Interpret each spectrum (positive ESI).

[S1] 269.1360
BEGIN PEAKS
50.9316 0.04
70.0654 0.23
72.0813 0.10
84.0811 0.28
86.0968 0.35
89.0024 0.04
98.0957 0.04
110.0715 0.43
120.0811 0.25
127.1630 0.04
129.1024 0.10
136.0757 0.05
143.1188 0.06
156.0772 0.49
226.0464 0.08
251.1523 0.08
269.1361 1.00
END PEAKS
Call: By mass alone: 156.0772 C6H10N3O2+, 136.0757 C8H10NO+, 120.0811 C8H10N+, 110.0715 C5H8N3+, 86.0968 C5H12N+, 84.0811 C5H10N+, 72.0813 C4H10N+, 70.0654 C4H8N+. Possible markers: 120.0811 (phenylalanine immonium), 110.0715 (histidine immonium), 86.0968 (leucine or isoleucine immonium). Ranked ion formulas (unconfirmed): C10H17N6O3+ (score 0.42, explains 80%). Observed at 87 s.

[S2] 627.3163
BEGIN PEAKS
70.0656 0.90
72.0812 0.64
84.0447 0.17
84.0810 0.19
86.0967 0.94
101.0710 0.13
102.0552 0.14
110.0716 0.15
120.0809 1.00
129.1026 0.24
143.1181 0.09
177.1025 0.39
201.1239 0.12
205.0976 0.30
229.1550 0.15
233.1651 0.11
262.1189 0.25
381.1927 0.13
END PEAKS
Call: By mass alone: 143.1181 C7H15N2O+, 120.0809 C8H10N+, 110.0716 C5H8N3+, 102.0552 C4H8NO2+, 101.0710 C4H9N2O+, 86.0967 C5H12N+, 84.0810 C5H10N+, 84.0447 C4H6NO+, 72.0812 C4H10N+, 70.0656 C4H8N+. Possible markers: 120.0809 (phenylalanine immonium), 110.0716 (histidine immonium), 86.0967 (leucine or isoleucine immonium). Observed at 197 s.

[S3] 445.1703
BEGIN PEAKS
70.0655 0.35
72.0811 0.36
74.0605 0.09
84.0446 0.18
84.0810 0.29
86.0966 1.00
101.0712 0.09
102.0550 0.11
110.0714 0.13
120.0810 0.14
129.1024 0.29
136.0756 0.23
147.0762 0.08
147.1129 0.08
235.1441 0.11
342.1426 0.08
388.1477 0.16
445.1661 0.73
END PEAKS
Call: By mass alone: 147.1129 C6H15N2O2+, 147.0762 C5H11N2O3+, 120.0810 C8H10N+, 110.0714 C5H8N3+, 102.0550 C4H8NO2+, 101.0712 C4H9N2O+, 86.0966 C5H12N+, 84.0810 C5H10N+, 84.0446 C4H6NO+, 74.0605 C3H8NO+, 72.0811 C4H10N+, 70.0655 C4H8N+. Possible markers: 86.0966 (leucine or isoleucine immonium), 84.0810 (lysine or pipecolate immonium), 84.0446 (glutamate or glutamine fragment). Observed at 135 s.

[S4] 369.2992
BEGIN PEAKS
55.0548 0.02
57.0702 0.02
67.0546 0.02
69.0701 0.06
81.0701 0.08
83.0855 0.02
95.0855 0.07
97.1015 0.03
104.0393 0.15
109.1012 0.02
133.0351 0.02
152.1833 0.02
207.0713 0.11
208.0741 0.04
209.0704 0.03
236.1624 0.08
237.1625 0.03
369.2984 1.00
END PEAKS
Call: By mass alone: 109.1012 C8H13+, 97.1015 C7H13+, 95.0855 C7H11+, 83.0855 C6H11+, 81.0701 C6H9+, 69.0701 C5H9+, 67.0546 C5H7+, 57.0702 C4H9+, 55.0548 C4H7+. Observed at 468 s.

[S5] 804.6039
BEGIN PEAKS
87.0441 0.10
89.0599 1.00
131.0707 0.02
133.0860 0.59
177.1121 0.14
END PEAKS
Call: By mass alone: 133.0860 C6H13O3+, 89.0599 C4H9O2+, 87.0441 C4H7O2+. Possible markers: 133.0860 (polyethylene glycol unit), 89.0599 (polyethylene glycol unit). Observed at 451 s.

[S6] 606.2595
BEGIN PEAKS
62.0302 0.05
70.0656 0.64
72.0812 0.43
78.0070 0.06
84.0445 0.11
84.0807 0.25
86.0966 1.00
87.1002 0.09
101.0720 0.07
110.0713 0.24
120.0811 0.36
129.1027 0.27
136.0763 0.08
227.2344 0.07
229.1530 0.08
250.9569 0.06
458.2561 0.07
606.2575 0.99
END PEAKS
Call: By mass alone: 136.0763 C8H10NO+, 120.0811 C8H10N+, 110.0713 C5H8N3+, 86.0966 C5H12N+, 84.0807 C5H10N+, 84.0445 C4H6NO+, 72.0812 C4H10N+, 70.0656 C4H8N+. Possible markers: 120.0811 (phenylalanine immonium), 110.0713 (histidine immonium), 86.0966 (leucine or isoleucine immonium). Ranked ion formulas (unconfirmed): C36H36N3O6+ (score 0.10, explains 73%). Observed at 243 s.

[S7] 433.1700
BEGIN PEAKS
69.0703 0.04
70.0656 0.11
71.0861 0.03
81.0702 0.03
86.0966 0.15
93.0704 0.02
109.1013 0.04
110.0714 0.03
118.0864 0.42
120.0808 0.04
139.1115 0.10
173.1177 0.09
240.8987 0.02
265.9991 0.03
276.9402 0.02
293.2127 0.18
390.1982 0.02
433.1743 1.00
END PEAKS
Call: By mass alone: 173.1177 C9H17O3+, 120.0808 C8H10N+, 118.0864 C5H12NO2+, 110.0714 C5H8N3+, 109.1013 C8H13+, 93.0704 C7H9+, 86.0966 C5H12N+, 81.0702 C6H9+, 71.0861 C5H11+, 70.0656 C4H8N+, 69.0703 C5H9+. Possible markers: 86.0966 (leucine or isoleucine immonium), 70.0656 (proline immonium). Observed at 235 s.

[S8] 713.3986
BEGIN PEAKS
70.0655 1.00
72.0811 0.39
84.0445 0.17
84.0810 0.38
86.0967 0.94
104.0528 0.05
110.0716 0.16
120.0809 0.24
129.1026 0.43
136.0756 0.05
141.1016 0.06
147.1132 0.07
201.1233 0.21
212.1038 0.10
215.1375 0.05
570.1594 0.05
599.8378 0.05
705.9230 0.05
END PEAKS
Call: By mass alone: 147.1132 C6H15N2O2+, 120.0809 C8H10N+, 110.0716 C5H8N3+, 86.0967 C5H12N+, 84.0810 C5H10N+, 84.0445 C4H6NO+, 72.0811 C4H10N+, 70.0655 C4H8N+. Possible markers: 120.0809 (phenylalanine immonium), 110.0716 (histidine immonium), 86.0967 (leucine or isoleucine immonium). Observed at 249 s.

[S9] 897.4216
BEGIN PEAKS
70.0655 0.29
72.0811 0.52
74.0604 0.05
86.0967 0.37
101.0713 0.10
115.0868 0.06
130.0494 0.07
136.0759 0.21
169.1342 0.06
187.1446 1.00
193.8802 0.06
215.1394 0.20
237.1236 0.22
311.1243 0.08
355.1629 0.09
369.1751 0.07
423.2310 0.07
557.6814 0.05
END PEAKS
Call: By mass alone: 169.1342 C9H17N2O+, 136.0759 C8H10NO+, 130.0494 C5H8NO3+, 115.0868 C5H11N2O+, 101.0713 C4H9N2O+, 86.0967 C5H12N+, 74.0604 C3H8NO+, 72.0811 C4H10N+, 70.0655 C4H8N+. Possible markers: 136.0759 (tyrosine immonium), 86.0967 (leucine or isoleucine immonium), 70.0655 (proline immonium). Observed at 159 s.

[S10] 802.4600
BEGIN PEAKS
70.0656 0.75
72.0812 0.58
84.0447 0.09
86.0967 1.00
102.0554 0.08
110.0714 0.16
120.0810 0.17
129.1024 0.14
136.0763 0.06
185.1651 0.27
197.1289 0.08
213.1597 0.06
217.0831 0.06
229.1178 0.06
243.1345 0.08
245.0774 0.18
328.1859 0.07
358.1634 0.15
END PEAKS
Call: By mass alone: 136.0763 C8H10NO+, 120.0810 C8H10N+, 110.0714 C5H8N3+, 102.0554 C4H8NO2+, 86.0967 C5H12N+, 84.0447 C4H6NO+, 72.0812 C4H10N+, 70.0656 C4H8N+. Possible markers: 120.0810 (phenylalanine immonium), 110.0714 (histidine immonium), 86.0967 (leucine or isoleucine immonium). Observed at 208 s.

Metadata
Source: Mus musculus
Acquired on: Q Exactive
Sample: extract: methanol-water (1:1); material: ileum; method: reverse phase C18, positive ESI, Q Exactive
Study: ABX 3D Mouse Plates 1-16
Keywords: 3DMouse
